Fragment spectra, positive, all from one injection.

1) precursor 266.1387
166.086:100 "C9H12NO2+"
266.139:62 "C14H20NO4+ precursor"
136.062:51
150.055:47 "C8H8NO2+"
137.046:31
200.127:19 "C10H18NO3+ (C4H2O lost)"
135.068:9
167.088:9
152.057:8
151.059:6
ID: Tentative composition C14H20NO4+. This spectrum alone may not be enough to confirm it. Eluted at 0.4 min.

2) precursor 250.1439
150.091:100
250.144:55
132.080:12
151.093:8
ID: Formula candidates: C14H20NO3+ (40% of fragment height). Eluted at 0.7 min.

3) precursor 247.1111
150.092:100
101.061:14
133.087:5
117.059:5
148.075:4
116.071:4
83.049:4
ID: Formula candidates: C10H19N2O3S+ (72% of fragment height). The first would be C10H18N2O3S as [M+H]+. If C10H19N2O3S+: fragments: 150.092 C9H12NO+, 148.075 C9H10NO+, 133.087 C6H13O3+, 116.071 C5H10NO2+, 83.049 C5H7O+. Eluted at 0.8 min.

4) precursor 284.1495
139.075:100 "C8H11O2+"
111.081:35 "C7H11O+"
121.067:10
199.029:9
217.038:9
93.070:7 "C7H9+"
149.059:7 "C9H9O2+"
95.050:6 "C6H7O+"
100.076:6 "C5H10NO+"
112.074:6
ID: Tentative composition C14H22NO5+. Eluted at 2.2 min.

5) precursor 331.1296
190.050:100 "C10H8NO3+"
122.060:36 "C7H8NO+"
140.071:28 "C7H10NO2+"
172.038:24 "C10H6NO2+"
146.061:8 "C9H8NO+"
123.045:7
195.082:7
94.064:7
191.054:7
201.056:6
ID: Tentative composition C17H19N2O5+. Eluted at 2.7 min.

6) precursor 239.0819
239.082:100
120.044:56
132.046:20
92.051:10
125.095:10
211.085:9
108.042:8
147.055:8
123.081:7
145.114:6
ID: Tentative composition C14H11N2O2+. This spectrum alone may not be enough to confirm it. Eluted at 3.8 min.

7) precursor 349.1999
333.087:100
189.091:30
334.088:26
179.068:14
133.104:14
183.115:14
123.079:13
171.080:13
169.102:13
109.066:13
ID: Tentative composition C20H29O5+. A better scan would help confirm this. Eluted at 4.3 min.

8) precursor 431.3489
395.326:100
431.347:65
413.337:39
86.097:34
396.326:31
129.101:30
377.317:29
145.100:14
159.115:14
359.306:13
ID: Neutral losses: H2O to 413.337, 3 H2O to 377.317. By mass alone: 86.097 C5H12N+. Formula candidates: C23H47N2O5+ (49% of fragment height). Eluted at 4.4 min.

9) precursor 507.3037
507.304:100 "C25H44N2NaO7+ precursor"
227.062:20
302.247:18 "C20H32NO+"
432.273:10 "C23H39NNaO5+ (C2H5NO2 lost)"
152.030:5
321.235:5
450.281:4 "C23H41NNaO6+ (C2H3NO lost)"
209.053:4 "C7H10N2NaO4+"
419.215:4 "C20H32N2NaO6+ (C5H12O lost)"
293.137:4 "C16H21O5+"
ID: Likely formula C25H44N2O7 ([M+Na]+, ion C25H44N2NaO7+). Likely class: Carboxylic acids and derivatives. Eluted at 5.9 min.
Candidates for C25H44N2O7 [M+Na]+, with the chance of each: O=CCCCCCCCCCCCCCCCCC(=O)NC(CCC(=O)NCC(=O)O)C(=O)O: 43% | other: 57%

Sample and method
Source: Ceratotherium simum simum
MS platform: maXis
Study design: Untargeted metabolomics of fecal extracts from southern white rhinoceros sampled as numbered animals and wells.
Material: feces
Extract: methanol
Method: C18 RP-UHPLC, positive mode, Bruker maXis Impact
Dataset: SD Zoo - TheWilds - Maxis
Keywords: Rhino, fecal
Accession: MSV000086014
